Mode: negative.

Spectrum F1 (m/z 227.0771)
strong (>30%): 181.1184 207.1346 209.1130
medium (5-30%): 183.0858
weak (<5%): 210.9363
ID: The ion is C7H15O8-. Another ion of the same compound would help confirm this. Much of the strong signal is not assigned to this ion. The spectrum may be mixed. Elutes at 4410 s. CE 35.

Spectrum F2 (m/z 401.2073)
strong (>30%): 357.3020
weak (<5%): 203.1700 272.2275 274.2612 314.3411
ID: The ion is C22H29N2O5-. A better scan would help confirm this. Much of the strong signal is not assigned to this ion. Elutes at 4415 s. CE 35.

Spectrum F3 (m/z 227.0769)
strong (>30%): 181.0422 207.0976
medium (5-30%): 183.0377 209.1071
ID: Tentative composition C7H15O8-. Another ion of the same compound would help confirm this. Much of the strong signal is not assigned to this ion. Elutes at 4441 s. CE 35.

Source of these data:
Listed for the study as a whole: Petroselinum crispum, blank sample
MS platform: LTQ-FT (Thermo Fisher Scientific)
This injection: cultivar: Paramount; treatment: cultivation shelf grown; organism: Petroselinum crispum; tissue: root
Dataset: LC-MS analysis of parsley
Repository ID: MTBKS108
